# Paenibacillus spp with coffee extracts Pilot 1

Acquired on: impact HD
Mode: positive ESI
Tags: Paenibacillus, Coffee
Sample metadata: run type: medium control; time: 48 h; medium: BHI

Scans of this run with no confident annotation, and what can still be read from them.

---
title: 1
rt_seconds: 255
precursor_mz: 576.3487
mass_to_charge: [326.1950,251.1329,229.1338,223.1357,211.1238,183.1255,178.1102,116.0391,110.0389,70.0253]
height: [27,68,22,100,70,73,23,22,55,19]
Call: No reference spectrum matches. No confident formula.

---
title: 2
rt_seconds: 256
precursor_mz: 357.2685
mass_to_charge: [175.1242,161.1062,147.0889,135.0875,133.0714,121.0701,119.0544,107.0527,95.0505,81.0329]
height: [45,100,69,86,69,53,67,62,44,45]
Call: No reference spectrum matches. No confident formula.

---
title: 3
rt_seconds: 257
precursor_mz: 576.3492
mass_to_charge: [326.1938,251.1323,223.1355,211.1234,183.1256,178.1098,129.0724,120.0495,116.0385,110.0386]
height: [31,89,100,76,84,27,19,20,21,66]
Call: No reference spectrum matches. No confident formula.

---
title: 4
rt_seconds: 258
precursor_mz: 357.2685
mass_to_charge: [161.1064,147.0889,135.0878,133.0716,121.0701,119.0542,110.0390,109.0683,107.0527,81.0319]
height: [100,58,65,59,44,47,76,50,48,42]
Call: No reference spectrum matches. No confident formula.

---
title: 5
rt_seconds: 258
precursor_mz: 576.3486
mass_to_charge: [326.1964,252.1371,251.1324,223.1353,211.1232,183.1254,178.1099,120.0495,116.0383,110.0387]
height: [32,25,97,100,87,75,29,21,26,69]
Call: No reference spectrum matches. No confident formula.

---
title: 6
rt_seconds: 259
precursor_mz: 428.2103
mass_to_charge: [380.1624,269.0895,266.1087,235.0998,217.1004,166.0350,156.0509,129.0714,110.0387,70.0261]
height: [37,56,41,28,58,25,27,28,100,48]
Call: Likely calcium adduct ion: CaC17H39NO6Cl+. Estimated probability 0.59.

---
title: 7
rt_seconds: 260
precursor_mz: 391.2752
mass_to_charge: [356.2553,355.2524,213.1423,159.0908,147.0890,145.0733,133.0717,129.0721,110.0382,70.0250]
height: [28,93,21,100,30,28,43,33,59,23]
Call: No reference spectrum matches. No confident formula. Neutral losses: 2 H2O to 355.2524.

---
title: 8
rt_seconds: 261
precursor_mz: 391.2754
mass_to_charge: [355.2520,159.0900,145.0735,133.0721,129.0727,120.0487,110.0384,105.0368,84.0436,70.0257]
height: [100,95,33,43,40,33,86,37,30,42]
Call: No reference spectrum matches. No confident formula. Neutral losses: 2 H2O to 355.2520. Low-mass fragments fit 84.0436 C4H6NO+. Often a marker: 84.0436 (glutamate or glutamine fragment); isomers are possible.

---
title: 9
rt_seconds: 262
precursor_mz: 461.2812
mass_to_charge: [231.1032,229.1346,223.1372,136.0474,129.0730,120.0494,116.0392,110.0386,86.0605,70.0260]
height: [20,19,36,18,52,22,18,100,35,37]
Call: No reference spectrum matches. No confident formula. Low-mass fragments fit 86.0605 C4H8NO+.

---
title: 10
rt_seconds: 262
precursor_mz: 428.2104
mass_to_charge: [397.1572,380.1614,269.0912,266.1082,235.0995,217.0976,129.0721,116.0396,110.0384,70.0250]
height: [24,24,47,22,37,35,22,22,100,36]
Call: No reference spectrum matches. No confident formula.

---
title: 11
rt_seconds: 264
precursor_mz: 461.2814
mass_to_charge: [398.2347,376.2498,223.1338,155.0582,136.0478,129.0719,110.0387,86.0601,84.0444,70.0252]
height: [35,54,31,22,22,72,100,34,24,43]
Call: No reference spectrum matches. No confident formula. Low-mass fragments fit 86.0601 C4H8NO+, 84.0444 C4H6NO+. Often a marker: 84.0444 (glutamate or glutamine fragment); isomers are possible.

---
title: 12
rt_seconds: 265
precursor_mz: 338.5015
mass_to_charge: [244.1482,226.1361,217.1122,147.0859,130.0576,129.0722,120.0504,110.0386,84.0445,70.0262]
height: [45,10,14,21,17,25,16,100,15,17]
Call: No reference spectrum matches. No confident formula. Low-mass fragments fit 84.0445 C4H6NO+. Often a marker: 84.0445 (glutamate or glutamine fragment); isomers are possible.

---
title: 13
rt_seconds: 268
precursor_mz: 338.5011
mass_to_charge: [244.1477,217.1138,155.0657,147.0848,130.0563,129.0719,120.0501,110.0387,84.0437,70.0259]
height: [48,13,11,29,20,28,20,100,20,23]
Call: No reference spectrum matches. No confident formula. Low-mass fragments fit 84.0437 C4H6NO+. Often a marker: 84.0437 (glutamate or glutamine fragment); isomers are possible.

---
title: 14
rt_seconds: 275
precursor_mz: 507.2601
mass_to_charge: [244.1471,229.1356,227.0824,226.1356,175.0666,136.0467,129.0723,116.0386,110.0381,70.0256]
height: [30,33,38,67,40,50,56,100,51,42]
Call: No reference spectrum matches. No confident formula.

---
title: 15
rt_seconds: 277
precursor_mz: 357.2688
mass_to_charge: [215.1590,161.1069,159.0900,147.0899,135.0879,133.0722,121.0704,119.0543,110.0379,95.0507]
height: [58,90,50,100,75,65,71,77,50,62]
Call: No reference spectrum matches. No confident formula.

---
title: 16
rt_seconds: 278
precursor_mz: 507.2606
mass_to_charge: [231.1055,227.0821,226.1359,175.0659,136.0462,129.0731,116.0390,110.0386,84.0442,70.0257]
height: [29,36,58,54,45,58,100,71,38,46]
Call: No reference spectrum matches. No confident formula. Low-mass fragments fit 84.0442 C4H6NO+. Often a marker: 84.0442 (glutamate or glutamine fragment); isomers are possible.

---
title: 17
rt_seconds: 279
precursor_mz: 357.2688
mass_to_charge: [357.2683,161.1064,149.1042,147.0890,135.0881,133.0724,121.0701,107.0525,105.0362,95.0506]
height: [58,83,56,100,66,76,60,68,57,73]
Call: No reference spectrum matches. No confident formula.

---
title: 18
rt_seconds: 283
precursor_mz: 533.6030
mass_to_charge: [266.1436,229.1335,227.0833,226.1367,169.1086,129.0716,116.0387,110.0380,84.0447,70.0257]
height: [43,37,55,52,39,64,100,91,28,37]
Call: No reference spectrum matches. No confident formula. Low-mass fragments fit 84.0447 C4H6NO+. Often a marker: 84.0447 (glutamate or glutamine fragment); isomers are possible.

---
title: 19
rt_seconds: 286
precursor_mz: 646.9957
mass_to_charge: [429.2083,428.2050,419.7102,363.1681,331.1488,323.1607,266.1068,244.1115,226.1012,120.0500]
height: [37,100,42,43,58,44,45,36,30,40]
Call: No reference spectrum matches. No confident formula.

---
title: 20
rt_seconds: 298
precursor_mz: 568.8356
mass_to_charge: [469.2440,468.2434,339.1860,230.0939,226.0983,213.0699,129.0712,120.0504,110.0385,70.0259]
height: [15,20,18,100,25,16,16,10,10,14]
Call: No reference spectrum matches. No confident formula.

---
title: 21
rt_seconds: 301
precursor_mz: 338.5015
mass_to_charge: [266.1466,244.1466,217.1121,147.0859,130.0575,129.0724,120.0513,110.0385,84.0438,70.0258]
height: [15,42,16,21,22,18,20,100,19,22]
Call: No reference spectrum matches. No confident formula. Low-mass fragments fit 84.0438 C4H6NO+. Often a marker: 84.0438 (glutamate or glutamine fragment); isomers are possible.

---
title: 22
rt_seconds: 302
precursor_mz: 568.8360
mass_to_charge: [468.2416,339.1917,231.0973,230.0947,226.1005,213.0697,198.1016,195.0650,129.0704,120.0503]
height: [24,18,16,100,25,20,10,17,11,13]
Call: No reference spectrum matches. No confident formula.

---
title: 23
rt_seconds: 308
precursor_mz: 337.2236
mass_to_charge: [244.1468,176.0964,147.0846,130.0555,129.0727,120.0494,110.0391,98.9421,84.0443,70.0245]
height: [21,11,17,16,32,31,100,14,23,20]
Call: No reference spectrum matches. No confident formula. Low-mass fragments fit 84.0443 C4H6NO+. Often a marker: 84.0443 (glutamate or glutamine fragment); isomers are possible.

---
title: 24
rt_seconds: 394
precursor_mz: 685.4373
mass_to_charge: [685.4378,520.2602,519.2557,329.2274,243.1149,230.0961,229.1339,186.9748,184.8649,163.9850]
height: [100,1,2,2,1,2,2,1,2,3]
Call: Best ion formula, uncertain: C42H63NaO4P+. Another ion of the same compound would help confirm this.

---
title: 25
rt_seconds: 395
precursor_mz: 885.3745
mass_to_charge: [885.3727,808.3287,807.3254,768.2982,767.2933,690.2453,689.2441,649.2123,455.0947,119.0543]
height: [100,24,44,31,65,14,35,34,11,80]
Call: Best ion formula, uncertain: C42H61O20+. Another ion of the same compound would help confirm this.

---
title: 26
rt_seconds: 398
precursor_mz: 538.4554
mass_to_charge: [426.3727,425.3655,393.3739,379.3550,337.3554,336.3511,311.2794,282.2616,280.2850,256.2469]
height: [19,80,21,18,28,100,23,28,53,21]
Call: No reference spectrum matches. No confident formula.

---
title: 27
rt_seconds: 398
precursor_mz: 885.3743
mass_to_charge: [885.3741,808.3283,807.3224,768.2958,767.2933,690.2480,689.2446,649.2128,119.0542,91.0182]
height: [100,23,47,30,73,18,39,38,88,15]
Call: Best ion formula, uncertain: C42H61O20+. Another ion of the same compound would help confirm this.

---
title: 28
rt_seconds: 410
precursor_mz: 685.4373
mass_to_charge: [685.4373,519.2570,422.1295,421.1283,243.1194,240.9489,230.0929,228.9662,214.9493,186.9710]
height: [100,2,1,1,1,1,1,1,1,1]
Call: Best ion formula, uncertain: C42H63NaO4P+. Another ion of the same compound would help confirm this.

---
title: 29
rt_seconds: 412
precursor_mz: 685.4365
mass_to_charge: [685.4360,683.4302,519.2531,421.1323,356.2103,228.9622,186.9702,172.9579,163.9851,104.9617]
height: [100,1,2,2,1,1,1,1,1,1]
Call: Best ion formula, uncertain: C42H63NaO4P+. Another ion of the same compound would help confirm this.

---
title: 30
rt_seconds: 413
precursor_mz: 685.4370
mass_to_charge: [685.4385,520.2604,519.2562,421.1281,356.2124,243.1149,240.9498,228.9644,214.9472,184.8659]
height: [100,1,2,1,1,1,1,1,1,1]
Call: Best ion formula, uncertain: C42H63NaO4P+. Another ion of the same compound would help confirm this.

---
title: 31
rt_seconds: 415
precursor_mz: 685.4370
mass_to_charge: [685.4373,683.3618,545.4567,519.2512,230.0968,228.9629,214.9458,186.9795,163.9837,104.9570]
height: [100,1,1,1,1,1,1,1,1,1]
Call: Best ion formula, uncertain: C42H63NaO4P+. Another ion of the same compound would help confirm this.

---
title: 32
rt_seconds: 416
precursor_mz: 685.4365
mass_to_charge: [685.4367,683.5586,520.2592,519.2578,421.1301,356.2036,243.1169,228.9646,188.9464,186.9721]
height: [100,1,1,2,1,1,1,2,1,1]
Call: Best ion formula, uncertain: C42H63NaO4P+. Another ion of the same compound would help confirm this.

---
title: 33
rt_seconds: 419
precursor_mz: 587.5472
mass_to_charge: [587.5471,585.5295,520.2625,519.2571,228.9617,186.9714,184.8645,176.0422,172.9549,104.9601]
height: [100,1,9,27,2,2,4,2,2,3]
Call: Likely inorganic or metal-containing ion. This scan alone may not settle the call. Estimated probability 0.78.

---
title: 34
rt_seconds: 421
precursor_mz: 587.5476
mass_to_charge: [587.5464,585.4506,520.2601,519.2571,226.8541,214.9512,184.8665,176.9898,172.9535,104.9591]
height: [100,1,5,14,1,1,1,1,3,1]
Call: Likely inorganic or metal-containing ion. This scan alone may not settle the call. Estimated probability 0.78.
